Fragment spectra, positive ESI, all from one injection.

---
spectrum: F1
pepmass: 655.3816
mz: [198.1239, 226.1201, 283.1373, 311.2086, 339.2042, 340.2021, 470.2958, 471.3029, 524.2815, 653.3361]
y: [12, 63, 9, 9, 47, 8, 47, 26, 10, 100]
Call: No formula scored well. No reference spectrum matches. It comes off at 199 s.

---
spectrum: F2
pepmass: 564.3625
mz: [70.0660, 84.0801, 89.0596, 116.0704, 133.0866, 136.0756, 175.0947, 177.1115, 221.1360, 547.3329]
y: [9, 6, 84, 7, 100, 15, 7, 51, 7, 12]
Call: Likely dodecaethylene glycol, OCCOCCOCCOCCOCCOCCOCCOCCOCCOCCOCCOCCO (C24H50O13, [M+NH4]+). Likely class: Organooxygen compounds. (p = 0.81). It comes off at 200 s.
Chance of each structure for C24H50O13 [M+NH4]+: dodecaethylene glycol, OCCOCCOCCOCCOCCOCCOCCOCCOCCOCCOCCOCCO: 81%; COC(COCCOCCOCCOCCOCCOCCOCCOCCOCCOCCO)OC: 6%; OCCOCCOCCOCCOCCOCCCCOCCOCCOCCOCCOCCOO: 4%; not listed: 9%

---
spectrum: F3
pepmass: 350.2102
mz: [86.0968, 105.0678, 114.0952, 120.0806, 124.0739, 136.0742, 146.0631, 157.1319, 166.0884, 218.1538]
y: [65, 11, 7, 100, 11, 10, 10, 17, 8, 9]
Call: Ion C18H28N3O4+, likely [M+H]+ of C18H27N3O4; structure open. (p = 0.82). It comes off at 202 s.
Chance of each structure for C18H27N3O4 [M+H]+: Leu-Ala-Phe, CC(C)CC(N)C(=O)NC(C)C(=O)NC(Cc1ccccc1)C(=O)O: 13%; Ala-Leu-Phe, CC(C)CC(NC(=O)C(C)N)C(=O)NC(Cc1ccccc1)C(=O)O: 11%; Ala-Phe-Leu, CC(C)CC(NC(=O)C(Cc1ccccc1)NC(=O)C(C)N)C(=O)O: 8%; Ala-Phe-Ile, CCC(C)C(NC(=O)C(Cc1ccccc1)NC(=O)C(C)N)C(=O)O: 3%; not listed: 65%

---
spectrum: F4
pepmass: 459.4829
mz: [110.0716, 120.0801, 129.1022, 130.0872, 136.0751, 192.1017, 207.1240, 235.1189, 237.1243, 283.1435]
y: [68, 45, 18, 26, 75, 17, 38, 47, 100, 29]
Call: By mass alone: 136.0751 C8H10NO+, 129.1022 C6H13N2O+, 120.0801 C8H10N+. Commonly read as 136.0751 (tyrosine immonium), 120.0801 (phenylalanine immonium), though other structures fit. No formula scored well. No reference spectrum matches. It comes off at 203 s.

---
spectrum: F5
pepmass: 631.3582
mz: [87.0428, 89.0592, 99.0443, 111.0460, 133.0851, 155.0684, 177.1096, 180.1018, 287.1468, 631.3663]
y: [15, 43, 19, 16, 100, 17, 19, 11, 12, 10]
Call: Best ion formula, uncertain: C28H55O15+. (p = 0.76). It comes off at 203 s.

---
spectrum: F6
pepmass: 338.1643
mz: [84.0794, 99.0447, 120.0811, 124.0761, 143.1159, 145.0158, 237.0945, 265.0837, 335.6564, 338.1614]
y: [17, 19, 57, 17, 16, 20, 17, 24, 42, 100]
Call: By mass alone: 124.0761 C7H10NO+, 120.0811 C8H10N+. Commonly read as 120.0811 (phenylalanine immonium), though other structures fit. No formula scored well. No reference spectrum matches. It comes off at 203 s.

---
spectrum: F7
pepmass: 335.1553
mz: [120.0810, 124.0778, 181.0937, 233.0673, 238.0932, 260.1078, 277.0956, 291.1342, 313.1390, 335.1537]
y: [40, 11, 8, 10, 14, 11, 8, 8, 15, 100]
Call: By mass alone: 120.0810 C8H10N+. Commonly read as 120.0810 (phenylalanine immonium), though other structures fit. No formula scored well. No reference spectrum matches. It comes off at 204 s.

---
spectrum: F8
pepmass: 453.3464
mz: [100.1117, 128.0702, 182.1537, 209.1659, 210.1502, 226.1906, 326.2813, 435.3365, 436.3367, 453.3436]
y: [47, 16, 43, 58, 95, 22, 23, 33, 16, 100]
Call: Composition C24H45N4O4+; not identified further. It comes off at 206 s.

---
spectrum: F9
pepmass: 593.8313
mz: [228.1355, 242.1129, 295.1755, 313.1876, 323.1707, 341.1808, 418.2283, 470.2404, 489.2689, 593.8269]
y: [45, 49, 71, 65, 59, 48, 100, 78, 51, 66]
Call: No formula scored well. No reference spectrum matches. It comes off at 207 s.

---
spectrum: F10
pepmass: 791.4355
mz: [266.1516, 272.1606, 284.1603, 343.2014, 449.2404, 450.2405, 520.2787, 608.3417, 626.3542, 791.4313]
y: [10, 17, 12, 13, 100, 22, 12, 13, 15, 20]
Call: Tentatively CC(NC(=O)C(NC(=O)C(N)C(C)O)C(C)C)C(=O)NC(C)C(=O)N1CCCC1C(=O)NC(CO)C(=O)NC(C(=O)NC(Cc1ccccc1)C(=O)O)C(C)C or a related isomer (C37H58N8O11, [M+H]+). (p = 0.52). It comes off at 210 s.
Chance of each structure for C37H58N8O11 [M+H]+: CC(NC(=O)C(NC(=O)C(N)C(C)O)C(C)C)C(=O)NC(C)C(=O)N1CCCC1C(=O)NC(CO)C(=O)NC(C(=O)NC(Cc1ccccc1)C(=O)O)C(C)C: 39%; not listed: 61%

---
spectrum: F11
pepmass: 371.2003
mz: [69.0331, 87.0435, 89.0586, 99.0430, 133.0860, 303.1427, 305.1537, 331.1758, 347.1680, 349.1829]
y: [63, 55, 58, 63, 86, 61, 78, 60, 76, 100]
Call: By mass alone: 133.0860 C6H13O3+, 87.0435 C4H7O2+, 69.0331 C4H5O+. Commonly read as 133.0860 (polyethylene glycol unit), though other structures fit. No formula scored well. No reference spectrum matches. It comes off at 212 s.

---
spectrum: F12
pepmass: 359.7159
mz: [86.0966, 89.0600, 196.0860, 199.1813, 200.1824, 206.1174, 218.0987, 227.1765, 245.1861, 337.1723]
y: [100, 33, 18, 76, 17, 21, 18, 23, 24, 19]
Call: By mass alone: 89.0600 C4H9O2+, 86.0966 C5H12N+. Commonly read as 89.0600 (polyethylene glycol unit), 86.0966 (leucine or isoleucine immonium), though other structures fit. No formula scored well. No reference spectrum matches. It comes off at 215 s.

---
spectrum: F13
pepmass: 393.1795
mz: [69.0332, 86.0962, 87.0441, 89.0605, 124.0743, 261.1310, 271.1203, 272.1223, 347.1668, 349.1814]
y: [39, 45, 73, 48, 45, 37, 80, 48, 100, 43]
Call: By mass alone: 87.0441 C4H7O2+, 86.0962 C5H12N+, 69.0332 C4H5O+. Commonly read as 86.0962 (leucine or isoleucine immonium), though other structures fit. No formula scored well. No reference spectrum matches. It comes off at 215 s.

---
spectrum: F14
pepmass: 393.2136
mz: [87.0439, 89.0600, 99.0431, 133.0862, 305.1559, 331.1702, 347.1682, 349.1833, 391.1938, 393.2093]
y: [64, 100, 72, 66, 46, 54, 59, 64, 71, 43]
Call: Losses from the precursor: C2H6O to 347.1682. By mass alone: 133.0862 C6H13O3+, 89.0600 C4H9O2+, 87.0439 C4H7O2+. Commonly read as 133.0862 (polyethylene glycol unit), 89.0600 (polyethylene glycol unit), though other structures fit. No formula scored well. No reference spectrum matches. It comes off at 216 s.

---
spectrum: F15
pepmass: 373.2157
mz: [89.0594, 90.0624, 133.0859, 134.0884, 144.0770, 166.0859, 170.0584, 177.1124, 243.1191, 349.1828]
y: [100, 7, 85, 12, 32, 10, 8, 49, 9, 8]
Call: Reads as magnesium adduct ion (MgC17H35NO4S+). (p = 0.54). It comes off at 217 s.

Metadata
Organism or sample type: Homo sapiens
Instrument: maXis
Preparation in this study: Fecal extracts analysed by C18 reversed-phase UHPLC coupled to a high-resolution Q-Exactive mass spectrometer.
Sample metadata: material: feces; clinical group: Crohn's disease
Dataset: IBD Severity Part 2 Human Samples
